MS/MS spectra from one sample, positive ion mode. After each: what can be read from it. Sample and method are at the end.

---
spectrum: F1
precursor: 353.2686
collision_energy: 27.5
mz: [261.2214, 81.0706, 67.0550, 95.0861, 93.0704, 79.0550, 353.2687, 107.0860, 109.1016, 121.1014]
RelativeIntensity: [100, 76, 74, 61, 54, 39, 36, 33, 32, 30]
ann: ["C18H29O+", "C6H9+", "C5H7+", "C7H11+", "C7H9+", "C6H7+", "precursor", "C8H11+", "C8H13+", "C9H13+"]
-> A weak lead: MG 18:3, C21H36O4, [M+H]+.

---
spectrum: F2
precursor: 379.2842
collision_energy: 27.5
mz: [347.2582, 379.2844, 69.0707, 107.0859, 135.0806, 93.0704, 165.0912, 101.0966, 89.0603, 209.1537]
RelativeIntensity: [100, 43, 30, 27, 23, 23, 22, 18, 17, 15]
ann: ["C22H35O3+", "precursor", "C5H9+", "C8H11+", "C9H11O+", "C7H9+", "C10H13O2+", "C6H13O+", null, "C13H21O2+"]
-> Ion C23H39O4+, likely [M+H]+ of C23H38O4; structure open.

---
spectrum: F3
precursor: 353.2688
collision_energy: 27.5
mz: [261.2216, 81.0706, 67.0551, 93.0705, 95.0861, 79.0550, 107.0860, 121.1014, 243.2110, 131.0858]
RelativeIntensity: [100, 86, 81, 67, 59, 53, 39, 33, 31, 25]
ann: ["C18H29O+", "C6H9+", "C5H7+", "C7H9+", "C7H11+", "C6H7+", "C8H11+", "C9H13+", "C18H27+", "C10H11+"]
-> A weak lead: MG 18:3, C21H36O4, [M+H]+.

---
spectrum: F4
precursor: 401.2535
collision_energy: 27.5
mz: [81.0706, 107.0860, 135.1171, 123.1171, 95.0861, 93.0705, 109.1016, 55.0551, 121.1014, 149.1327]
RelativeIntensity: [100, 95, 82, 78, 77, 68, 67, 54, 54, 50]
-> Small ions: 149.1327 C11H17+, 135.1171 C10H15+, 123.1171 C9H15+, 121.1014 C9H13+, 109.1016 C8H13+, 107.0860 C8H11+, 95.0861 C7H11+, 93.0705 C7H9+, 81.0706 C6H9+. No formula scored well. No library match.

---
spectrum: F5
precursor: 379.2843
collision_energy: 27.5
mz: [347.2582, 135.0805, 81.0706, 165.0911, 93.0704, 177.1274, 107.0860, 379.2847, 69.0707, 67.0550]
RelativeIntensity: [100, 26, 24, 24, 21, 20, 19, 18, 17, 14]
ann: ["C22H35O3+", "C9H11O+", "C6H9+", "C10H13O2+", "C7H9+", "C12H17O+", "C8H11+", "precursor", "C5H9+", "C5H7+"]
-> Ion C23H39O4+, likely [M+H]+ of C23H38O4; structure open.

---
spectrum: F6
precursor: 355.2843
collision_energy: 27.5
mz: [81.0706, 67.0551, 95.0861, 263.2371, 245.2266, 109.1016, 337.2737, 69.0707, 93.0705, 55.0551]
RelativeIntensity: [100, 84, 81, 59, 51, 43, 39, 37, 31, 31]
ann: ["C6H9+", "C5H7+", "C7H11+", "C18H31O+", "C18H29+", "C8H13+", "C21H37O3+", "C5H9+", "C7H9+", "C4H7+"]
-> Ion C21H39O4+, likely [M+H]+ of C21H38O4; structure open.

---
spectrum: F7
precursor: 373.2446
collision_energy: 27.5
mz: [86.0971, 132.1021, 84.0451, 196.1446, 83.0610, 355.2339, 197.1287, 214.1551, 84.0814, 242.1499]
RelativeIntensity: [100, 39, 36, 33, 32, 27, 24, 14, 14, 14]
ann: ["C5H12N+", "C6H14NO2+", "C4H6NO+", "C10H18N3O+", "C4H7N2+", "C17H31N4O4+", "C10H17N2O2+", "C10H20N3O2+", "C5H10N+", "C11H20N3O3+"]
-> [M+H]+ of C17H32N4O5; a weak lead is Gln-Leu-Ile, CCC(C)C(NC(=O)C(CC(C)C)NC(=O)C(N)CCC(N)=O)C(=O)O or something close to it.
Chance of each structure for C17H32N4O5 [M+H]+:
  Gln-Ile-Leu, CCC(C)C(NC(=O)C(N)CCC(N)=O)C(=O)NC(CC(C)C)C(=O)O: 8%
  Gln-Leu-Ile, CCC(C)C(NC(=O)C(CC(C)C)NC(=O)C(N)CCC(N)=O)C(=O)O: 5%
  Gln-Leu-Leu, CC(C)CC(NC(=O)C(CC(C)C)NC(=O)C(N)CCC(N)=O)C(=O)O: 5%
  none of these: 82%

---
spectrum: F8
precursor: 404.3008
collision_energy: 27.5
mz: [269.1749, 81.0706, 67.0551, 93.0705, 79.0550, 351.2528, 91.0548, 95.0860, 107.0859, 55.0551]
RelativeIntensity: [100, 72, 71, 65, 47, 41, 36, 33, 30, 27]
ann: [null, "C6H9+", "C5H7+", "C7H9+", "C6H7+", null, "C7H7+", "C7H11+", "C8H11+", "C4H7+"]
-> Ion C21H42NO6+, likely [M+NH4]+ of C21H38O6; structure open.

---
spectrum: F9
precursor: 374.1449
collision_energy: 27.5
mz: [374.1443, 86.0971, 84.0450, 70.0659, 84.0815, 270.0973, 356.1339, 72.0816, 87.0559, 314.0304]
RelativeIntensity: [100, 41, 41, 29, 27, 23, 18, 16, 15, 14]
ann: ["precursor", "C5H12N+", "C4H6NO+", "C4H8N+", "C5H10N+", "C12H16NO6+", null, "C4H10N+", null, null]
-> Ion formula probably C16H24NO9+.

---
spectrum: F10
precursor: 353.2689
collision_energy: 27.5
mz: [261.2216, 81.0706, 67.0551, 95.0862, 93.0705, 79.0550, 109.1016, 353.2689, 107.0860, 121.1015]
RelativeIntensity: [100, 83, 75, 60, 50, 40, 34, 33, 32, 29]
ann: ["C18H29O+", "C6H9+", "C5H7+", "C7H11+", "C7H9+", "C6H7+", "C8H13+", "precursor", "C8H11+", "C9H13+"]
-> A weak lead: MG 18:3, C21H36O4, [M+H]+.

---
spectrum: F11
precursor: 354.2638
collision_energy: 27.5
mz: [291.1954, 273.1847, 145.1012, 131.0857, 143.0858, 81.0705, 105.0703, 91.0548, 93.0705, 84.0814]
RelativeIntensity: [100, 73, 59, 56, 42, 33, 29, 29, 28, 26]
ann: [null, null, "C11H13+", "C10H11+", "C11H11+", "C6H9+", "C8H9+", "C7H7+", "C7H9+", "C5H10N+"]
-> Composition C20H36NO4+; not identified further.

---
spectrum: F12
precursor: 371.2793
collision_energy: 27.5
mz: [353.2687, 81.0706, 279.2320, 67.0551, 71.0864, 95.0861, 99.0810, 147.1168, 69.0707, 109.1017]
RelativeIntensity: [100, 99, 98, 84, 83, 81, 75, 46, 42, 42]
ann: ["C21H37O4+", "C6H9+", "C18H31O2+", "C5H7+", "C5H11+", "C7H11+", "C6H11O+", "C11H15+", "C5H9+", "C8H13+"]
-> Ion C21H39O5+, likely [M+H]+ of C21H38O5; structure open.

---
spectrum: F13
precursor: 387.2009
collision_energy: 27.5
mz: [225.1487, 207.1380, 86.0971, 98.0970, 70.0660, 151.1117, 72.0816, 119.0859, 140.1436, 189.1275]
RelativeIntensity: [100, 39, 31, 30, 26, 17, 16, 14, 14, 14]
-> Neutral losses: C6H10O5 to 225.1487, C6H12O6 to 207.1380. Small ions: 151.1117 C10H15O+, 140.1436 C9H18N+, 119.0859 C9H11+, 98.0970 C6H12N+, 86.0971 C5H12N+. Commonly read as 86.0971 (leucine or isoleucine immonium), though other structures fit. No formula scored well. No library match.

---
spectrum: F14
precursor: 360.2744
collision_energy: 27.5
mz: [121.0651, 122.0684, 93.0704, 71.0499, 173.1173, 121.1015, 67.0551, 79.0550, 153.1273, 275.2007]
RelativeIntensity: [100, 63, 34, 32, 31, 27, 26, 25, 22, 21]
ann: ["C8H9O+", null, "C7H9+", "C4H7O+", "C9H17O3+", "C9H13+", "C5H7+", "C6H7+", "C10H17O+", "C18H27O2+"]
-> Ion C19H38NO5+, likely [M+NH4]+ of C19H34O5; structure open.

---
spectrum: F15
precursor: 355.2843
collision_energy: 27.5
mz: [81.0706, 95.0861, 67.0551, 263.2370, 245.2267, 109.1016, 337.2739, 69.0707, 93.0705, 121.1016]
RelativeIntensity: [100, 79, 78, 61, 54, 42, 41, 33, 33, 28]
ann: ["C6H9+", "C7H11+", "C5H7+", "C18H31O+", "C18H29+", "C8H13+", "C21H37O3+", "C5H9+", "C7H9+", "C9H13+"]
-> Ion C21H39O4+, likely [M+H]+ of C21H38O4; structure open.

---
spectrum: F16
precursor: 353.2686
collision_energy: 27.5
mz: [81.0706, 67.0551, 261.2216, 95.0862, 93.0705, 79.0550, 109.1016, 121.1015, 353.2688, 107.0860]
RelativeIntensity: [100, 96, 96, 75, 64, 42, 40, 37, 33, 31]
ann: ["C6H9+", "C5H7+", "C18H29O+", "C7H11+", "C7H9+", "C6H7+", "C8H13+", "C9H13+", "precursor", "C8H11+"]
-> A weak lead: MG 18:3, C21H36O4, [M+H]+.

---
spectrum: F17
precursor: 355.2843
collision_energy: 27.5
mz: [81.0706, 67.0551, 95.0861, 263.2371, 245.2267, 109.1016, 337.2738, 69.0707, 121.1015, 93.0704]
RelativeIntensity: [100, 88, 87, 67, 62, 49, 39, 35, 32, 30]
ann: ["C6H9+", "C5H7+", "C7H11+", "C18H31O+", "C18H29+", "C8H13+", "C21H37O3+", "C5H9+", "C9H13+", "C7H9+"]
-> Ion C21H39O4+, likely [M+H]+ of C21H38O4; structure open.

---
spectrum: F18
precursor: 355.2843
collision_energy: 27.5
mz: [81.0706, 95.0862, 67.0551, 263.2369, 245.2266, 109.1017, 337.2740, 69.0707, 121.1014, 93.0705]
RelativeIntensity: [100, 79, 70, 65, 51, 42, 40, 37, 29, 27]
ann: ["C6H9+", "C7H11+", "C5H7+", "C18H31O+", "C18H29+", "C8H13+", "C21H37O3+", "C5H9+", "C9H13+", "C7H9+"]
-> Ion C21H39O4+, likely [M+H]+ of C21H38O4; structure open.

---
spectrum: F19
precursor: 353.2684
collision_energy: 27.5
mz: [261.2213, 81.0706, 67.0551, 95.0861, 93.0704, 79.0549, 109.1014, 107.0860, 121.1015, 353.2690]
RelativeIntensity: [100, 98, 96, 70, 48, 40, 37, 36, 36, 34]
ann: ["C18H29O+", "C6H9+", "C5H7+", "C7H11+", "C7H9+", "C6H7+", "C8H13+", "C8H11+", "C9H13+", "precursor"]
-> A weak lead: MG 18:3, C21H36O4, [M+H]+.

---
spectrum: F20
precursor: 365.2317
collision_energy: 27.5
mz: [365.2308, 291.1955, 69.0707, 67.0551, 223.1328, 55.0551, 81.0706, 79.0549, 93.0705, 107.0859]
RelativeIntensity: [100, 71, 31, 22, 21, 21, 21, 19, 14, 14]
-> Small ions: 107.0859 C8H11+, 93.0705 C7H9+, 81.0706 C6H9+, 79.0549 C6H7+. No formula scored well. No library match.

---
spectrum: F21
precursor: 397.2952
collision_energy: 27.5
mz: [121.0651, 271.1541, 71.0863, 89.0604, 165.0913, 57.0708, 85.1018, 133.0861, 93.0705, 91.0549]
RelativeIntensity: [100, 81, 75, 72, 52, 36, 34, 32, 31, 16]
ann: ["C8H9O+", "C14H23O5+", "C5H11+", null, "C10H13O2+", "C4H9+", "C6H13+", null, "C7H9+", "C7H7+"]
-> [M+H]+ of C23H40O5; a weak lead is nonoxynol 4, CCCCCCCCCc1ccc(OCCOCCOCCOCCO)cc1 or something close to it.
Chance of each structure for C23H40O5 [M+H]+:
  CCCCCCC(C)(C)c1ccc(OCCOCCOCCOCCO)cc1: 8%
  nonoxynol 4, CCCCCCCCCc1ccc(OCCOCCOCCOCCO)cc1: 7%
  none of these: 85%

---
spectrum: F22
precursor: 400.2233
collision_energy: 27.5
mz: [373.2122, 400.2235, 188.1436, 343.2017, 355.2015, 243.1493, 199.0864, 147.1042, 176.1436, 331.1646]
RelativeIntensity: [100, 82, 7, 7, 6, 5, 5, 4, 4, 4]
ann: ["C21H29N2O4+", "precursor", "C13H18N+", "C20H27N2O3+", null, "C15H19N2O+", "C12H11N2O+", null, "C12H18N+", null]
-> Ion C22H30N3O4+, likely [M+H]+ of C22H29N3O4; structure open.

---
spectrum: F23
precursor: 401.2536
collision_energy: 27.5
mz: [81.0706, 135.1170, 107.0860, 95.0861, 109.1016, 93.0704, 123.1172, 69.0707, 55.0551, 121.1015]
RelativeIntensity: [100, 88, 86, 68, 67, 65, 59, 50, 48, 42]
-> Small ions: 135.1170 C10H15+, 123.1172 C9H15+, 121.1015 C9H13+, 109.1016 C8H13+, 107.0860 C8H11+, 95.0861 C7H11+, 93.0704 C7H9+, 81.0706 C6H9+. No formula scored well. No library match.

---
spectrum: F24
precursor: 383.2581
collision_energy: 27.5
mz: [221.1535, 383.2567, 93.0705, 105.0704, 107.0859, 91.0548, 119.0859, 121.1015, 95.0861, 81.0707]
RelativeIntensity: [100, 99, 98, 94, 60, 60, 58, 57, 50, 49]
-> Small ions: 121.1015 C9H13+, 119.0859 C9H11+, 107.0859 C8H11+, 105.0704 C8H9+, 95.0861 C7H11+, 93.0705 C7H9+, 91.0548 C7H7+, 81.0707 C6H9+. Commonly read as 91.0548 (benzyl or tropylium), though other structures fit. No formula scored well. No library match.

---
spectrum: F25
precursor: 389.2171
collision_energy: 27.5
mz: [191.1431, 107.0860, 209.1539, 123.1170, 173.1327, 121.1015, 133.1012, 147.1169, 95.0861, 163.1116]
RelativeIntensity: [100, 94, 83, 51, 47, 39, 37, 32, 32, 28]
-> Neutral losses: C6H12O6 to 209.1539. Small ions: 173.1327 C13H17+, 147.1169 C11H15+, 133.1012 C10H13+, 123.1170 C9H15+, 121.1015 C9H13+, 107.0860 C8H11+, 95.0861 C7H11+. No formula scored well. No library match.

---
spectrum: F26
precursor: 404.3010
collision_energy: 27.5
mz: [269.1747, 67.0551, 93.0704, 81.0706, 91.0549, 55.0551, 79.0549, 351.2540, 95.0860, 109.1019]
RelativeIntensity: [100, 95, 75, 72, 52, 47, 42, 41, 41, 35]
ann: [null, "C5H7+", "C7H9+", "C6H9+", "C7H7+", "C4H7+", "C6H7+", "C21H35O4+", "C7H11+", "C8H13+"]
-> Composition C21H42NO6+; not identified further.

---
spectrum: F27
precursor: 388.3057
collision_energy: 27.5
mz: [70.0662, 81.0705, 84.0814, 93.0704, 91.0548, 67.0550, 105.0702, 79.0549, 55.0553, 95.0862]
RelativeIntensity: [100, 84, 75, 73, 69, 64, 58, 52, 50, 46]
ann: ["C4H8N+", "C6H9+", "C5H10N+", "C7H9+", "C7H7+", "C5H7+", "C8H9+", "C6H7+", "C4H7+", "C7H11+"]
-> Ion formula probably C21H42NO5+.

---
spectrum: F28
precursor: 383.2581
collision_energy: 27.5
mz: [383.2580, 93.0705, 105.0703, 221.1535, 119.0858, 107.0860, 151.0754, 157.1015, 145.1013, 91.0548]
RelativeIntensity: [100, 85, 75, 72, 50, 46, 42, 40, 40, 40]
ann: ["precursor", "C7H9+", "C8H9+", "C14H21O2+", "C9H11+", "C8H11+", "C9H11O2+", "C12H13+", "C11H13+", "C7H7+"]
-> Ion C25H35O3+, likely [M+H]+ of C25H34O3; structure open. Class: Prenol lipids.
Chance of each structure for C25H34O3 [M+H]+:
  5,6-epoxy-3-hydroxy-5,6-dihydro-12'-apo-beta-caroten-12'-al, CC(C=O)=CC=CC=C(C)C=CC=C(C)C=CC12OC1(C)CC(O)CC2(C)C: 25%
  CC(C=O)=CC=CC=C(C)C=CC=C(C)C=C=C1C(C)(C)CC(O)CC1(C)O: 4%
  CC(C=CC=C(C)C=CC1=C(C)C(=O)C(O)CC1(C)C)=CC=CC=C(C)CO (in silico): 3%
  none of these: 68%

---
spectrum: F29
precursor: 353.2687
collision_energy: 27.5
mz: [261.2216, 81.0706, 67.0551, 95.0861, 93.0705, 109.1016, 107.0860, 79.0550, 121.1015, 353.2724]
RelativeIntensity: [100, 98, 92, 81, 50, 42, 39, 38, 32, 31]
ann: ["C18H29O+", "C6H9+", "C5H7+", "C7H11+", "C7H9+", "C8H13+", "C8H11+", "C6H7+", "C9H13+", "precursor"]
-> A weak lead: MG 18:3, C21H36O4, [M+H]+.

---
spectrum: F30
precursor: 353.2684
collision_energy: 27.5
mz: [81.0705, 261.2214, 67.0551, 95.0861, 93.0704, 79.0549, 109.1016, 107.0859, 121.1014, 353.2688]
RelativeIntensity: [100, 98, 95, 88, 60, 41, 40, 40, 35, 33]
ann: ["C6H9+", "C18H29O+", "C5H7+", "C7H11+", "C7H9+", "C6H7+", "C8H13+", "C8H11+", "C9H13+", "precursor"]
-> A weak lead: MG 18:3, C21H36O4, [M+H]+.

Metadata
Source given for the study: Sedum alfredii
Instrument: Q Exactive
Data set: Reference metabolome of Sedum alfredii, several tissues, redundant spectra removed
